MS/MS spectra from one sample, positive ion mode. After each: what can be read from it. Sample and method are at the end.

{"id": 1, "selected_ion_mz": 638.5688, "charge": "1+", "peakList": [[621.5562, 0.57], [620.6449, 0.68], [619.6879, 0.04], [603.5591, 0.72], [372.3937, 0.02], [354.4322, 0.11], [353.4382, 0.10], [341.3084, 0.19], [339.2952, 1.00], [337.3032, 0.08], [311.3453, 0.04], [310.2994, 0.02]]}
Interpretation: Ion formula probably C39H76NO5+. A better scan would help confirm this. Elutes at 23.4 min.

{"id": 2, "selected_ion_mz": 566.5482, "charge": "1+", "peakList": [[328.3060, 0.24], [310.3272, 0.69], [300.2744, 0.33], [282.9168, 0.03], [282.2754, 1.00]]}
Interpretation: Ion formula probably C36H72NO3+. Much of the strong signal is not assigned to this ion. Elutes at 23.4 min.

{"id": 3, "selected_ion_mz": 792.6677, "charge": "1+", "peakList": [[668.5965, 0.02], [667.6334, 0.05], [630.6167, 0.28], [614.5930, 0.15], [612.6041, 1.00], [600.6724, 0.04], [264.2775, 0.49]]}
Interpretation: Ion C48H90NO7+, likely [M+H-H2O]+ of C48H91NO8; structure open. Elutes at 23.4 min.
Peak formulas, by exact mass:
m/z 630.6167 C42H80NO2+

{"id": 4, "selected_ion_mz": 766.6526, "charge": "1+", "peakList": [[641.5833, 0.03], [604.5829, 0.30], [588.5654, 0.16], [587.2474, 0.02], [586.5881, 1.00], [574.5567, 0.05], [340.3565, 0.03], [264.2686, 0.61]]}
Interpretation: Tentatively the lipid HexCer 40:1;O2 (C46H89NO8, [M+H-H2O]+). Elutes at 23.5 min.
Peak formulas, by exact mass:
m/z 604.5829 C43H74N+
m/z 586.5881 C40H76NO+
m/z 574.5567 C38H72NO2+
m/z 264.2686 C18H34N+

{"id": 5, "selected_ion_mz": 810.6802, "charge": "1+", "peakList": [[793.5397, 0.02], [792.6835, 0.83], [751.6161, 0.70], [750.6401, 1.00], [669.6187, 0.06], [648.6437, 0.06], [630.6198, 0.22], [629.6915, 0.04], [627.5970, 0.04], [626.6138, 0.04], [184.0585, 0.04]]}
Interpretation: Ion formula C48H92NO8+; adduct and structure open. A better scan would help confirm this. Elutes at 23.5 min.

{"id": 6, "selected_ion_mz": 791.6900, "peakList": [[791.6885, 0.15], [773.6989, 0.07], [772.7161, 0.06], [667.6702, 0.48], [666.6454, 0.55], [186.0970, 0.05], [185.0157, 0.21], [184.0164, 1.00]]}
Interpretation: Ion formula probably C45H94N2O6P+. What was isolated is the M+2 isotope of that ion. Elutes at 23.6 min.

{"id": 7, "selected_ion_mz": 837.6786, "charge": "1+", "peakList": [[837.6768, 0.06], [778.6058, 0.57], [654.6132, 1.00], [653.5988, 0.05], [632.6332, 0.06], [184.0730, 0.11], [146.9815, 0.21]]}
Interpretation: Likely the lipid SM 42:1;O2 (C47H95N2O6P, [M+Na]+). Elutes at 23.6 min.
Peak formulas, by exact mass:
m/z 837.6768 precursor
m/z 778.6058 C44H86NNaO6P+
m/z 654.6132 C42H81NNaO2+
m/z 146.9815 C2H5NaO4P+

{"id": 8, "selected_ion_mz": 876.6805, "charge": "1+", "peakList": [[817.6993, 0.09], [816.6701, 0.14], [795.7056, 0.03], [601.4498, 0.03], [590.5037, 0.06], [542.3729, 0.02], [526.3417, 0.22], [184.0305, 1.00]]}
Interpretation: Likely the lipid PC O-44:6 (C52H94NO7P, [M+H]+). A better scan would help confirm this. Elutes at 23.6 min.
Peak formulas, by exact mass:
m/z 526.3417 C29H51O6P+•

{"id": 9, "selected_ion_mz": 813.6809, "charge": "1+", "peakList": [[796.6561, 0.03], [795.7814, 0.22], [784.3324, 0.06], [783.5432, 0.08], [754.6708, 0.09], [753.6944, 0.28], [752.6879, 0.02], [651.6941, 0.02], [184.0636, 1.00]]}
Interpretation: [M+H]+ of SM 42:2;O2, C47H93N2O6P. A better scan would help confirm this. Elutes at 23.7 min.

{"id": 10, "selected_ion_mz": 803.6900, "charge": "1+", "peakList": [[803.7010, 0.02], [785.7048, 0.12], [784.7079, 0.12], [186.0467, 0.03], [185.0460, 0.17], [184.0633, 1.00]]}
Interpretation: Ion formula probably C46H94N2O6P+. What was isolated is the M+2 isotope of that ion. Elutes at 23.8 min.

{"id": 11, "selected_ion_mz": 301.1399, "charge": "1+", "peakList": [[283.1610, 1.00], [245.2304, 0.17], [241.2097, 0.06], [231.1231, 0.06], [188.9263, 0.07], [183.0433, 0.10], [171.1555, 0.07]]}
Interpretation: Ion formula C16H22NaO4+; adduct and structure open. This ion alone may not settle the call. Elutes at 23.8 min.

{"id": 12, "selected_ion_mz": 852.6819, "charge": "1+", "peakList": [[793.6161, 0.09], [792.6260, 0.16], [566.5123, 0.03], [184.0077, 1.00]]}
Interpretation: Likely the lipid PC O-42:4 (C50H94NO7P, [M+H]+). A better scan would help confirm this. Elutes at 23.9 min.
Peak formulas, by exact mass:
m/z 792.6260 C47H87NO6P+

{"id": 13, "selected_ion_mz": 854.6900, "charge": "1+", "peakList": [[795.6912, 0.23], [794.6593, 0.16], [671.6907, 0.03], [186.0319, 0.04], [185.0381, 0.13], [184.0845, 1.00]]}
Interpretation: Ion formula probably C50H95NO7P+. What was isolated is the M+2 isotope of that ion. Elutes at 23.9 min.

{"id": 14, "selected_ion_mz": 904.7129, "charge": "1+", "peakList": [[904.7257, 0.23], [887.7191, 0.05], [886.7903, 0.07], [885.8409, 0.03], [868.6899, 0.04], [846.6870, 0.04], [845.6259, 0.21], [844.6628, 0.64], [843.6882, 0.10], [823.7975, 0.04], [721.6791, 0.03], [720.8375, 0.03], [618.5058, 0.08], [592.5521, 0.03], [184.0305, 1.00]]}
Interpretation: Tentatively the lipid PC O-46:6 (C54H98NO7P, [M+H]+). A better scan would help confirm this. Elutes at 23.9 min.
Peak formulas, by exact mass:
m/z 868.6899 C54H95NO5P+

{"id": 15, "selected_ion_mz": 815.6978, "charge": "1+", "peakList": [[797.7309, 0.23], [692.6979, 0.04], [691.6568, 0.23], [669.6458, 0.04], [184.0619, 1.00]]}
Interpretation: Ion formula probably C47H96N2O6P+. Elutes at 23.9 min.

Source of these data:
Mass spectrometer: LTQ Velos ETD
Run type: pooled QC
Method: LC-MS/MS lipidomics positive mode
Title: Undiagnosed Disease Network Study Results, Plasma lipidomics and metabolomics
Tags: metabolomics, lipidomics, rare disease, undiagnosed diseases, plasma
